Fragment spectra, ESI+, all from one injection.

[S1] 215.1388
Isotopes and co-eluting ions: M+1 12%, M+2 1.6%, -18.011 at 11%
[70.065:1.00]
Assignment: Likely H-Pro-Val-OH, CC(C)C(NC(=O)C1CCCN1)C(=O)O or a close isomer (C10H18N2O3, [M+H]+). Class: Carboxylic acids and derivatives. Eluted at 1068 s. Energy setting: 50.
Fragment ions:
  70.065: C4H8N+
Chance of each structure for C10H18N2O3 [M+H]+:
  H-Pro-Val-OH, CC(C)C(NC(=O)C1CCCN1)C(=O)O (0.78)
  something else (0.22)

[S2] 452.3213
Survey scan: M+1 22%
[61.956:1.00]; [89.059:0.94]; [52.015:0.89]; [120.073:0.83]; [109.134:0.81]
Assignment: Ion formula C22H46NO8+; adduct and structure open. This scan alone may not settle the call. Much of the strong signal is not assigned to this ion. Eluted at 1068 s. Energy setting: 50.

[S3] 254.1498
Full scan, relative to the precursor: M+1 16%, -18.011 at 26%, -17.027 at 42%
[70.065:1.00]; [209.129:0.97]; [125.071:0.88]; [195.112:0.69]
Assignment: Best ion formula, uncertain: C12H20N3O3+. Eluted at 1069 s. Energy setting: 50.
Fragment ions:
  70.065: C4H8N+
  125.071: C6H9N2O+
  195.112: C10H15N2O2+ (C2H5NO lost)
  209.129: C11H17N2O2+ (CH3NO lost)

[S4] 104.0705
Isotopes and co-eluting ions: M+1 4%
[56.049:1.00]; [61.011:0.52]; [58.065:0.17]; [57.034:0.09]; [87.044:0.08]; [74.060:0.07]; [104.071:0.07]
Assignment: Ion C4H10NO2+, likely [M+H]+ of C4H9NO2; structure open. Eluted at 1069 s. Energy setting: 50.
Fragment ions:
  56.049: C3H6N+ (CH4O2 lost)
  57.034: C3H5O+ (CH5NO lost)
  58.065: C3H8N+ (CH2O2 lost)
  74.060: C3H8NO+ (CH2O lost)
  87.044: C4H7O2+ (NH3 lost)
  104.071: C4H10NO2+ precursor
Chance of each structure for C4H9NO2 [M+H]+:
  (3-aminooxetan-3-yl)methanol, NC1(CO)COC1 (0.11)
  something else (0.89)

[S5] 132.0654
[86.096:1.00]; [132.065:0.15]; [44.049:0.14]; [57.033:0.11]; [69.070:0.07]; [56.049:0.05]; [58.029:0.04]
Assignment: Ion formula C5H10NO3+; adduct and structure open. Much of the strong signal is not assigned to this ion. The spectrum may be mixed. Eluted at 1069 s. Energy setting: 50.

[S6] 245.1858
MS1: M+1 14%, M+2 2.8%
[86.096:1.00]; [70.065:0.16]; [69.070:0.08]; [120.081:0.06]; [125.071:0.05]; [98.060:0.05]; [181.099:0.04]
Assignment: [M+H]+ of C12H24N2O3; a weak lead is H-Leu-Ile-OH, CCC(C)C(NC(=O)C(N)CC(C)C)C(=O)O or something close to it. Class: Carboxylic acids and derivatives. Eluted at 1069 s. Energy setting: 50.
Fragment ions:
  69.070: C5H9+
  70.065: C4H8N+
  86.096: C5H12N+
  98.060: C5H8NO+
  120.081: C8H10N+
  125.071: C6H9N2O+

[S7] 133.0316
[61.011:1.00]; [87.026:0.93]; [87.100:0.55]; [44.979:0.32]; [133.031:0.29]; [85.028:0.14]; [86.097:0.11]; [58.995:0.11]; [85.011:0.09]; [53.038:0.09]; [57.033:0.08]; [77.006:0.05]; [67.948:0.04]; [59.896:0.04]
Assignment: Precursor loses CH2O2 to 87.026. Fragments with one fitting formula: 85.028 C4H5O2+, 57.033 C3H5O+, 53.038 C4H5+. The spectrum may be mixed. Eluted at 1069 s. Energy setting: 50.

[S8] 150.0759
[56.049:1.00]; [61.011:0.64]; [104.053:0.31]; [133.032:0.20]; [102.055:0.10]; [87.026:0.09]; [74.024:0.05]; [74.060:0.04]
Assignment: Ion C5H12NO4+, likely [M+H]+ of C5H11NO4; structure open. Much of the strong signal is not assigned to this ion. The spectrum may be mixed. Eluted at 1070 s. Energy setting: 50.

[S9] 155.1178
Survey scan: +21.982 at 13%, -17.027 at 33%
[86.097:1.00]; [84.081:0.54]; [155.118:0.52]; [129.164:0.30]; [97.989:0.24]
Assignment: Ion C8H15N2O+, likely [M+H]+ of C8H14N2O; structure open. Eluted at 1070 s. Energy setting: 50.
Fragment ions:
  84.081: C5H10N+ (C3H5NO lost)
  86.097: C5H12N+ (C3H3NO lost)
  155.118: C8H15N2O+ precursor

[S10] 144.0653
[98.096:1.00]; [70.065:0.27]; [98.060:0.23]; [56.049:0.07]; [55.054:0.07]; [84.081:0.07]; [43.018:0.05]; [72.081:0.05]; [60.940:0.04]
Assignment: Ion C6H10NO3+, likely [M+H]+ of C6H9NO3; structure open. Much of the strong signal is not assigned to this ion. The spectrum may be mixed. Eluted at 1070 s. Energy setting: 50.

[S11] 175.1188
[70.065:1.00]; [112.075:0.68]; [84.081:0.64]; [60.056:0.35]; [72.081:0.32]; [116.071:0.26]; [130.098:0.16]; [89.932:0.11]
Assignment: [M+H]+ of C6H14N4O2, probably Arginine, NC(N)=NCCCC(N)C(=O)O. The spectrum may be mixed. Eluted at 1070 s. Energy setting: 50.
Fragment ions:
  70.065: C4H8N+
  72.081: C4H10N+
  84.081: C5H10N+ (CH5N3O2 lost)
  116.071: C5H10NO2+ (piece *CCCC(N)C(=O)O)
  130.098: C5H12N3O+ (CH3NO lost)
Chance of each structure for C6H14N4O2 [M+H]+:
  Arginine, NC(N)=NCCCC(N)C(=O)O (0.80)
  something else (0.20)

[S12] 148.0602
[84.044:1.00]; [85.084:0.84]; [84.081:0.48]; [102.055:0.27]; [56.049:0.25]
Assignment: [M+H]+ of C5H9NO4, probably glutamic acid, NC(CCC(=O)O)C(=O)O. The spectrum may be mixed. Eluted at 1071 s. Energy setting: 50.
Fragment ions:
  56.049: C3H6N+ (C2H4O4 lost)
  84.044: C4H6NO+ (CH2O2 + H2O lost)
  102.055: C4H8NO2+ (CH2O2 lost)
Chance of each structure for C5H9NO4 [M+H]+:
  glutamic acid, NC(CCC(=O)O)C(=O)O (0.90)
  something else (0.10)

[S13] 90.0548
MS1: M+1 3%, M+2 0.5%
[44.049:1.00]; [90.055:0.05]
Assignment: Tentatively Alanine, CC(N)C(=O)O (C3H7NO2, [M+H]+). Eluted at 1071 s. Energy setting: 50.
Fragment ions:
  44.049: C2H6N+ (CH2O2 lost)
  90.055: C3H8NO2+ precursor
Chance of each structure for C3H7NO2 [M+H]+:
  Alanine, CC(N)C(=O)O (0.51)
  Sarcosine, CNCC(=O)O (0.13)
  something else (0.36)

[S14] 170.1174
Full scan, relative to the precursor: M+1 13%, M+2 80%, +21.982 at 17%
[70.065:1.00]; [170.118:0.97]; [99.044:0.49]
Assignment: Ion C9H16NO2+, likely [M+H]+ of C9H15NO2; structure open. Eluted at 1072 s. Energy setting: 50.
Fragment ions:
  70.065: C4H8N+
  99.044: C5H7O2+ (C4H9N lost)
  170.118: C9H16NO2+ precursor
Chance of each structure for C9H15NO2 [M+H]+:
  2-methyl-4-pyrrolidin-1-ylbut-2-enoic acid, CC(=CCN1CCCC1)C(=O)O (0.32)
  something else (0.68)

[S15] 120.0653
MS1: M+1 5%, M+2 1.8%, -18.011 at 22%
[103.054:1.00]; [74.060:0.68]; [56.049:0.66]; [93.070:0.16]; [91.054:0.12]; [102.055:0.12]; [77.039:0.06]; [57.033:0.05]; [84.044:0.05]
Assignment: Ion formula C4H10NO3+; adduct and structure open. Eluted at 1072 s. Energy setting: 50.
Fragment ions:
  56.049: C3H6N+ (CH2O2 + H2O lost)
  57.033: C3H5O+ (CH5NO2 lost)
  74.060: C3H8NO+ (CH2O2 lost)
  84.044: C4H6NO+ (2 H2O lost)
  102.055: C4H8NO2+ (H2O lost)

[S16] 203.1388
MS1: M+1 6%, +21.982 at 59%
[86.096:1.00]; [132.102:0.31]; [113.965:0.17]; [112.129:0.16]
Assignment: Ion C9H19N2O3+, likely [M+H]+ of C9H18N2O3; structure open. Eluted at 1072 s. Energy setting: 50.
Fragment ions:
  86.096: C5H12N+
  132.102: C6H14NO2+ (C3H5NO lost)
Chance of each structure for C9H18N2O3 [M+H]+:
  Ala-Ile, CCC(C)C(NC(=O)C(C)N)C(=O)O (0.30)
  Ala-Leu, CC(C)CC(NC(=O)C(C)N)C(=O)O (0.05)
  something else (0.65)

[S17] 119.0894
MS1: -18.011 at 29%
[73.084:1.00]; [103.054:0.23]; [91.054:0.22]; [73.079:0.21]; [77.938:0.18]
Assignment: Precursor loses CH2O2 to 73.084. Eluted at 1072 s. Energy setting: 50.

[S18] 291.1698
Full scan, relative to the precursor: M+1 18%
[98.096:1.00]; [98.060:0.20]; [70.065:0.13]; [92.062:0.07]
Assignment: [M+H]+ of C16H22N2O3; a weak lead is ethyl piperidinoacetylaminobenzoate, CCOC(=O)c1ccc(NC(=O)CN2CCCCC2)cc1 or something close to it. Class: Benzene and substituted derivatives. Eluted at 1073 s. Energy setting: 50.
Fragment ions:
  70.065: C4H8N+
  98.060: C5H8NO+
  98.096: C6H12N+
Chance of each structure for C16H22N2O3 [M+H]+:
  ethyl piperidinoacetylaminobenzoate, CCOC(=O)c1ccc(NC(=O)CN2CCCCC2)cc1 (0.42)
  CN1CCCCC1C(=O)NC(Cc1ccccc1)C(=O)O (0.05)
  something else (0.53)

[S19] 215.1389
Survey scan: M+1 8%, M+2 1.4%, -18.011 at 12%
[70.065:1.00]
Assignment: Likely H-Pro-Val-OH, CC(C)C(NC(=O)C1CCCN1)C(=O)O or a close isomer (C10H18N2O3, [M+H]+). Eluted at 1073 s. Energy setting: 50.
Fragment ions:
  70.065: C4H8N+
Chance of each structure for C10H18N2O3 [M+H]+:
  H-Pro-Val-OH, CC(C)C(NC(=O)C1CCCN1)C(=O)O (0.78)
  something else (0.22)

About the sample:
Sample origin: Escherichia coli
Instrument: Thermo Orbitrap Exploris 240
Sample metadata: material: culture supernatant; strain: clinical isolate; time: 0 h; dose: 4x MIC
Project: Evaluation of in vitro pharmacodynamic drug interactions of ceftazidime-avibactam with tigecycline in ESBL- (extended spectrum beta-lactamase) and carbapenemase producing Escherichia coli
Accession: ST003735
